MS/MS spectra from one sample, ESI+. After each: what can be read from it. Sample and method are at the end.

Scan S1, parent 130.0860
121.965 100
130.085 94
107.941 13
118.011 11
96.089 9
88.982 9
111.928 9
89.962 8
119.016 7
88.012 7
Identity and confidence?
Ion formula probably C6H12NO2+. Retention 8.7 min.

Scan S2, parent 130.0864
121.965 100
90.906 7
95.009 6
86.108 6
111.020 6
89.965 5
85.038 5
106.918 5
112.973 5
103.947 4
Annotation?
Ion formula probably C6H12NO2+. Some main peaks are unassigned, so the spectrum may be mixed. Retention 10.6 min.

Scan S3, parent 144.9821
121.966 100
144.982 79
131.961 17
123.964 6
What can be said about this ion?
Reads as inorganic or metal-containing ion. Retention 9.1 min.

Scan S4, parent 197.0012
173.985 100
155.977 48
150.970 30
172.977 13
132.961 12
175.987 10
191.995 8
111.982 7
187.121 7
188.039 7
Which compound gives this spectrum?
Reads as inorganic or metal-containing ion. Retention 9.0 min.

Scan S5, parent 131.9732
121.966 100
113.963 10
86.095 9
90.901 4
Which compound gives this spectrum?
Reads as iron adduct ion (FeC2H6NO2+). Retention 9.1 min.

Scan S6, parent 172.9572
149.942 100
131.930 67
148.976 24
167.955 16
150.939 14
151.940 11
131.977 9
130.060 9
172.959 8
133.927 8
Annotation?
Reads as inorganic or metal-containing ion. Retention 10.2 min.

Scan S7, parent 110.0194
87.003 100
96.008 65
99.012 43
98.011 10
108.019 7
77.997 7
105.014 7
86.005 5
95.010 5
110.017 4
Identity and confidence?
Reads as magnesium adduct ion (MgC2H7O2Na+). Retention 10.1 min.

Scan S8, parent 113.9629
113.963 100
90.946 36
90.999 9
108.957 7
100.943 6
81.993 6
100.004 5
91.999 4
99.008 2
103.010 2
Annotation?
Unassigned. Retention 9.3 min.

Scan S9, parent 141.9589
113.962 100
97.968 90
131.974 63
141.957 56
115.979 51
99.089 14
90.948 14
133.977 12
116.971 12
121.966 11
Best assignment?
Reads as inorganic or metal-containing ion. Retention 10.3 min.

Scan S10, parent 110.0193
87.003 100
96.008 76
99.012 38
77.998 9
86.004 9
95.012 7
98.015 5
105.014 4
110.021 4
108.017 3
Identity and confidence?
Reads as magnesium adduct ion (MgC2H7O2Na+). Retention 10.6 min.

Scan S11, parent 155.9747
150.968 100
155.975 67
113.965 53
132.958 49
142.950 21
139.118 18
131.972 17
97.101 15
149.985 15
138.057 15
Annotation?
Reads as inorganic or metal-containing ion. Retention 8.7 min.

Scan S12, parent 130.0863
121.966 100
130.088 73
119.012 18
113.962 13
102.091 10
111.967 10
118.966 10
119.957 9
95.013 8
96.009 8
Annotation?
No annotation. Retention 9.2 min.

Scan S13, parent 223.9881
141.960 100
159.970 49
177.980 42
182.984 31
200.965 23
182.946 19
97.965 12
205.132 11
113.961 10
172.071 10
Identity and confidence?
Ranked ion formulas (unconfirmed): C5H6NO7S+ (score 0.22, explains 46%). Retention 9.1 min.

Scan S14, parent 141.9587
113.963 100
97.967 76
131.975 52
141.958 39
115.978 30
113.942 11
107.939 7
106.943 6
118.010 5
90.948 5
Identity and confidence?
Reads as inorganic or metal-containing ion. Retention 9.2 min.

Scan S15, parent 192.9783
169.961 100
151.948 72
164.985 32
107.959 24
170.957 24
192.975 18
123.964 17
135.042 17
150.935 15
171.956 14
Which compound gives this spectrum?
Reads as inorganic or metal-containing ion. A better scan would help confirm this. Retention 10.5 min.

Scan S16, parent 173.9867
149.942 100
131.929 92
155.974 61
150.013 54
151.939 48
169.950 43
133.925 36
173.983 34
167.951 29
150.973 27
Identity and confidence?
Reads as inorganic or metal-containing ion. A better scan would help confirm this. Retention 9.0 min.

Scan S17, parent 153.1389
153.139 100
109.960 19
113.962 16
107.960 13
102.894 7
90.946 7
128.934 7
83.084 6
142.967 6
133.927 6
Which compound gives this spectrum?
Not annotated. Retention 9.4 min.

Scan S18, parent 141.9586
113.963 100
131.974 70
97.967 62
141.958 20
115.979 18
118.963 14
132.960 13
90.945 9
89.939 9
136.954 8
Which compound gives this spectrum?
Reads as inorganic or metal-containing ion. Retention 8.6 min.

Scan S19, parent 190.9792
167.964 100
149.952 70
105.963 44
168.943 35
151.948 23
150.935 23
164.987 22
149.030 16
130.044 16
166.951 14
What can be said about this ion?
Reads as inorganic or metal-containing ion. A better scan would help confirm this. Retention 9.0 min.

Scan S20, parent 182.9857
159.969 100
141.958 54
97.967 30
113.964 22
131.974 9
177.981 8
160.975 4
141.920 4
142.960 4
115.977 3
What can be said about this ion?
Reads as inorganic or metal-containing ion. Retention 10.2 min.

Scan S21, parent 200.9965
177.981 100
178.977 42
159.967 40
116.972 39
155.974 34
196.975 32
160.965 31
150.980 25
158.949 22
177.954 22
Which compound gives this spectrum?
Precursor loses C3H6 to 158.949, CH3NO to 155.974. Retention 9.5 min.

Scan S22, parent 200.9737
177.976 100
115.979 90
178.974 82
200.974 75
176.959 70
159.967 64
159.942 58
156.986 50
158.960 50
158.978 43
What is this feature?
Unknown. Retention 8.8 min.

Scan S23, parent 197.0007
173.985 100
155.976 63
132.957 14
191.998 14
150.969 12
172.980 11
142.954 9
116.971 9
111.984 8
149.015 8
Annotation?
Reads as inorganic or metal-containing ion. Retention 8.7 min.

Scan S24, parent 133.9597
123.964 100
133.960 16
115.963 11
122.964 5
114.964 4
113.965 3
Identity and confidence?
Reads as inorganic or metal-containing ion. Retention 10.0 min.

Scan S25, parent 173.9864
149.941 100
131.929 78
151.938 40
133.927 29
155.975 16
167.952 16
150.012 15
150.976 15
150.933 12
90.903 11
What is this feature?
Reads as inorganic or metal-containing ion. Retention 10.1 min.

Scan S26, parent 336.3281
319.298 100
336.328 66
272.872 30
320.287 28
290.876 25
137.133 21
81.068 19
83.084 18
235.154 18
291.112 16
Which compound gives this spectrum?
Not annotated. Retention 10.3 min.

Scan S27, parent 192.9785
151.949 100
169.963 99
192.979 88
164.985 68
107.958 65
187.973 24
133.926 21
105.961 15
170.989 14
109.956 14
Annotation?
Reads as inorganic or metal-containing ion. Retention 9.9 min.

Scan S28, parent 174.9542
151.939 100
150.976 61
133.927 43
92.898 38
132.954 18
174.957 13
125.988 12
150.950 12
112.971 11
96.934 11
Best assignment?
Reads as inorganic or metal-containing ion. Retention 10.1 min.

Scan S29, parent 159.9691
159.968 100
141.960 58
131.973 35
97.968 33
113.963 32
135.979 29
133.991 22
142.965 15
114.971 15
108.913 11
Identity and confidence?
Ion formula probably C4H2NO4S+. The call may need more than this one scan. Retention 9.9 min.

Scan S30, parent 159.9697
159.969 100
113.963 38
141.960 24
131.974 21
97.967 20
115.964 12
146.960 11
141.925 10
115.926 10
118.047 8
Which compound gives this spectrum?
Ion formula probably C4H2NO4S+. Retention 9.4 min.

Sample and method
MS platform: maXis
Run details: run type: blank
Project: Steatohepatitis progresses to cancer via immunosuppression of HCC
